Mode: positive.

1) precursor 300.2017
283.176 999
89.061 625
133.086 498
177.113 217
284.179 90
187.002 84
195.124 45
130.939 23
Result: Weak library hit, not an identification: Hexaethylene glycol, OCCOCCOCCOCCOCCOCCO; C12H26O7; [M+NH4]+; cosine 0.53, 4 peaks. No confident formula. Low-mass fragments fit 89.061 C4H9O2+. Possible markers: 89.061 (polyethylene glycol unit). RT = 103 s

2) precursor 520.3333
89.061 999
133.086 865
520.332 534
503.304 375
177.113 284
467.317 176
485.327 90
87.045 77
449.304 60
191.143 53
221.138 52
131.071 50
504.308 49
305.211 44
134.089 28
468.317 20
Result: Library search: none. No confident formula. Low-mass fragments fit 133.086 C6H13O3+, 89.061 C4H9O2+, 87.045 C4H7O2+. Possible markers: 133.086 (polyethylene glycol unit), 89.061 (polyethylene glycol unit). RT = 104 s

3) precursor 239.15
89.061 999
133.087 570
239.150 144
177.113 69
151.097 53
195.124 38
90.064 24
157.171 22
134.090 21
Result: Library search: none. No confident formula. Low-mass fragments fit 151.097 C6H15O4+, 133.087 C6H13O3+, 89.061 C4H9O2+. Possible markers: 133.087 (polyethylene glycol unit), 89.061 (polyethylene glycol unit). RT = 114 s

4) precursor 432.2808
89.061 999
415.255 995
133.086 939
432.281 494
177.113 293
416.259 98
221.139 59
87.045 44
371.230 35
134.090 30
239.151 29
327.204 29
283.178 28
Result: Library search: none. No confident formula. Low-mass fragments fit 133.086 C6H13O3+, 89.061 C4H9O2+. Possible markers: 133.086 (polyethylene glycol unit), 89.061 (polyethylene glycol unit). RT = 111 s

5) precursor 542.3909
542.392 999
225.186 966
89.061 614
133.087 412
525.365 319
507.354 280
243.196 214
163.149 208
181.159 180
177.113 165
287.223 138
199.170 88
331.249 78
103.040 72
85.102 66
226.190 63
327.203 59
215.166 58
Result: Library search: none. No confident formula. Low-mass fragments fit 163.149 C12H19+, 133.087 C6H13O3+, 103.040 C4H7O3+, 89.061 C4H9O2+, 85.102 C6H13+. Possible markers: 133.087 (polyethylene glycol unit), 89.061 (polyethylene glycol unit). RT = 109 s

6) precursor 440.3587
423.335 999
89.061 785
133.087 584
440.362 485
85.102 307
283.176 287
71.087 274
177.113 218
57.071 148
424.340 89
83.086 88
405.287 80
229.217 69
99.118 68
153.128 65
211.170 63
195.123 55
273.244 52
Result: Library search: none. No confident formula. Low-mass fragments fit 133.087 C6H13O3+, 99.118 C7H15+, 89.061 C4H9O2+, 85.102 C6H13+, 83.086 C6H11+, 71.087 C5H11+. Possible markers: 133.087 (polyethylene glycol unit), 89.061 (polyethylene glycol unit). RT = 109 s

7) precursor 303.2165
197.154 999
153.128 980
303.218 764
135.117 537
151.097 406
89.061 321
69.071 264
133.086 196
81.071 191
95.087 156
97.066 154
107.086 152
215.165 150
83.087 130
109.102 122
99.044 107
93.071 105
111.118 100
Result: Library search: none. No confident formula. Low-mass fragments fit 153.128 C10H17O+, 135.117 C10H15+, 133.086 C6H13O3+, 111.118 C8H15+, 109.102 C8H13+, 107.086 C8H11+, 99.044 C5H7O2+, 97.066 C6H9O+, 95.087 C7H11+, 93.071 C7H9+, 89.061 C4H9O2+, 83.087 C6H11+, 81.071 C6H9+. Possible markers: 133.086 (polyethylene glycol unit), 89.061 (polyethylene glycol unit). RT = 124 s

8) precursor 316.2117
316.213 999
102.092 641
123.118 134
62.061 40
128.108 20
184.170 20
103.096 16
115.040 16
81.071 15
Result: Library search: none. No confident formula. Low-mass fragments fit 123.118 C9H15+, 102.092 C5H12NO+. RT = 122 s

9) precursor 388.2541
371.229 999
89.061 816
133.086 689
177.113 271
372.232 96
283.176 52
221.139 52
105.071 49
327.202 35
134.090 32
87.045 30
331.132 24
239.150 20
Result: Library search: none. No confident formula. Low-mass fragments fit 133.086 C6H13O3+, 89.061 C4H9O2+. Possible markers: 133.086 (polyethylene glycol unit), 89.061 (polyethylene glycol unit). RT = 111 s

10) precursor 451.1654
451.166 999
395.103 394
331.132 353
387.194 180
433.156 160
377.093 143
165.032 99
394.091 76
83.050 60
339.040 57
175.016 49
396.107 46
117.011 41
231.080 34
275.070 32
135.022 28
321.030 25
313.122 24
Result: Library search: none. No confident formula. RT = 122 s

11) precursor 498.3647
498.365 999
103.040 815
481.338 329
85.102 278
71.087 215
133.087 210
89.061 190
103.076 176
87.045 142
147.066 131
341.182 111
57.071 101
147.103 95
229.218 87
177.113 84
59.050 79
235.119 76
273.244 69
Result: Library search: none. No confident formula. Low-mass fragments fit 147.103 C7H15O3+, 147.066 C6H11O4+, 133.087 C6H13O3+, 103.076 C5H11O2+, 103.040 C4H7O3+, 89.061 C4H9O2+, 87.045 C4H7O2+, 85.102 C6H13+, 71.087 C5H11+. Possible markers: 133.087 (polyethylene glycol unit), 89.061 (polyethylene glycol unit). RT = 128 s

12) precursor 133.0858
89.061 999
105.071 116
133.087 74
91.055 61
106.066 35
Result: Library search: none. No confident formula. Low-mass fragments fit 89.061 C4H9O2+. Possible markers: 89.061 (polyethylene glycol unit). RT = 104 s

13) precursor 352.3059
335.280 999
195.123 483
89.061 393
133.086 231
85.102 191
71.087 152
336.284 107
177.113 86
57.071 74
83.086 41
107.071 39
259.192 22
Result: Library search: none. No confident formula. Low-mass fragments fit 133.086 C6H13O3+, 89.061 C4H9O2+, 85.102 C6H13+, 71.087 C5H11+. Possible markers: 133.086 (polyethylene glycol unit), 89.061 (polyethylene glycol unit). RT = 101 s

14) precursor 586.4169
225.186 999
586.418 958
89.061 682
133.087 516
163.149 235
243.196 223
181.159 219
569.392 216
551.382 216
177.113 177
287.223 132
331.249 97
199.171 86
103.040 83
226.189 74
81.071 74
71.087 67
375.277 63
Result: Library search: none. No confident formula. Low-mass fragments fit 163.149 C12H19+, 133.087 C6H13O3+, 103.040 C4H7O3+, 89.061 C4H9O2+. Possible markers: 133.087 (polyethylene glycol unit), 89.061 (polyethylene glycol unit). RT = 110 s

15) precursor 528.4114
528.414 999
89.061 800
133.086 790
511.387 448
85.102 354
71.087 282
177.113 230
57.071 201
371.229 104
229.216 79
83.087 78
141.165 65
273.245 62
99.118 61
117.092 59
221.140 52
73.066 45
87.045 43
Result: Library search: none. No confident formula. Low-mass fragments fit 141.165 C10H21+, 133.086 C6H13O3+, 117.092 C6H13O2+, 99.118 C7H15+, 89.061 C4H9O2+, 87.045 C4H7O2+, 85.102 C6H13+, 83.087 C6H11+, 73.066 C4H9O+, 71.087 C5H11+. Possible markers: 133.086 (polyethylene glycol unit), 89.061 (polyethylene glycol unit). RT = 101 s

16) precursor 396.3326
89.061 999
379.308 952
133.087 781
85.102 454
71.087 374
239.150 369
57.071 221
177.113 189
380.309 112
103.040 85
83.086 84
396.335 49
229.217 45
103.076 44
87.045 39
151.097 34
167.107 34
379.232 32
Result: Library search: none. No confident formula. Low-mass fragments fit 133.087 C6H13O3+, 103.040 C4H7O3+, 89.061 C4H9O2+, 85.102 C6H13+, 83.086 C6H11+. Possible markers: 133.087 (polyethylene glycol unit), 89.061 (polyethylene glycol unit). RT = 125 s

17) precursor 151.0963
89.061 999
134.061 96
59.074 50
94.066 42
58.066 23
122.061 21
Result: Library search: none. No confident formula. Low-mass fragments fit 89.061 C4H9O2+. Possible markers: 89.061 (polyethylene glycol unit). RT = 106 s

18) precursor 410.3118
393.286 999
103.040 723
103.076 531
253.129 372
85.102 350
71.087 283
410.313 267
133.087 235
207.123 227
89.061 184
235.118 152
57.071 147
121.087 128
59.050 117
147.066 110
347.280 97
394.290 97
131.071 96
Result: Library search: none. No confident formula. Low-mass fragments fit 133.087 C6H13O3+, 131.071 C6H11O3+, 121.087 C5H13O3+, 103.076 C5H11O2+, 103.040 C4H7O3+, 89.061 C4H9O2+, 85.102 C6H13+. Possible markers: 133.087 (polyethylene glycol unit), 89.061 (polyethylene glycol unit). RT = 125 s

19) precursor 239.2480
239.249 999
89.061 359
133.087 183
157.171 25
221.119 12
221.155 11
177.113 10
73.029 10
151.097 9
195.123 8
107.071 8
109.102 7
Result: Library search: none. No confident formula. Low-mass fragments fit 157.171 C9H21N2+. RT = 125 s

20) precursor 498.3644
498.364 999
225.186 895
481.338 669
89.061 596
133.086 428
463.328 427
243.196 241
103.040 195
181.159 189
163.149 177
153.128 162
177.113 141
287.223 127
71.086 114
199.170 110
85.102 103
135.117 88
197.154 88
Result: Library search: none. No confident formula. Low-mass fragments fit 163.149 C12H19+, 153.128 C10H17O+, 135.117 C10H15+, 133.086 C6H13O3+, 103.040 C4H7O3+, 89.061 C4H9O2+, 85.102 C6H13+, 71.086 C5H11+. Possible markers: 133.086 (polyethylene glycol unit), 89.061 (polyethylene glycol unit). RT = 107 s

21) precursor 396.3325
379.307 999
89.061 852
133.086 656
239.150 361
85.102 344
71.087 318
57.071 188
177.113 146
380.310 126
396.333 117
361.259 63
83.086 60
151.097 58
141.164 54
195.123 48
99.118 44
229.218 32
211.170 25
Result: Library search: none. No confident formula. Low-mass fragments fit 141.164 C10H21+, 133.086 C6H13O3+, 89.061 C4H9O2+, 85.102 C6H13+, 83.086 C6H11+, 71.087 C5H11+. Possible markers: 133.086 (polyethylene glycol unit), 89.061 (polyethylene glycol unit). RT = 108 s

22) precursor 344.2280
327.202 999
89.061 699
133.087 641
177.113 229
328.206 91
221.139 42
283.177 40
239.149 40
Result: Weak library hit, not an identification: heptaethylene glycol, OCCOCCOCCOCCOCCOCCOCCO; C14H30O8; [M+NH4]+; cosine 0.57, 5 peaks. No confident formula. Low-mass fragments fit 133.087 C6H13O3+, 89.061 C4H9O2+. Possible markers: 133.087 (polyethylene glycol unit), 89.061 (polyethylene glycol unit). RT = 112 s

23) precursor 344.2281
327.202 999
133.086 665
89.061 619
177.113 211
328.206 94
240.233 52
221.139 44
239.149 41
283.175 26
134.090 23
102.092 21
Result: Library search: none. No confident formula. Low-mass fragments fit 133.086 C6H13O3+, 89.061 C4H9O2+. Possible markers: 133.086 (polyethylene glycol unit), 89.061 (polyethylene glycol unit). RT = 102 s

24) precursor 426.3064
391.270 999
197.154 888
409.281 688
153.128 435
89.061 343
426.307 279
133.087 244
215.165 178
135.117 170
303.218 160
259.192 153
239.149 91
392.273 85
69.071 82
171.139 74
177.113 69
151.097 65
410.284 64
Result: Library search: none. No confident formula. Low-mass fragments fit 153.128 C10H17O+, 135.117 C10H15+, 133.087 C6H13O3+, 89.061 C4H9O2+, 69.071 C5H9+. Possible markers: 133.087 (polyethylene glycol unit), 89.061 (polyethylene glycol unit). RT = 110 s

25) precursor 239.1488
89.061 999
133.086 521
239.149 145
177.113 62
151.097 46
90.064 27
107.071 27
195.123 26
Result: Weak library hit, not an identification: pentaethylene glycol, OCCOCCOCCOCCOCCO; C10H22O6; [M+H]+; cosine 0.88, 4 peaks. No confident formula. Low-mass fragments fit 133.086 C6H13O3+, 89.061 C4H9O2+. Possible markers: 133.086 (polyethylene glycol unit), 89.061 (polyethylene glycol unit). RT = 104 s

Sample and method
Organism: Geodermatophilaceae_bacterium
Acquired on: Q Exactive
Study design: Heterotrophic bacterial isolates from Avena (oat) rhizosphere were grown in plant exudate medium to study which exudate compounds they take up. Spent medium of each isolate is compared with a control spent medium without bacteria.
Preparation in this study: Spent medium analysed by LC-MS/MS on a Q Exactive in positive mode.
Strain: URHB0062
Method: Q Exactive, positive mode, LC-MS/MS
Material: spent medium
Treatment: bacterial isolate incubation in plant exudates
Study: Avena isolates exudates uptake
MassIVE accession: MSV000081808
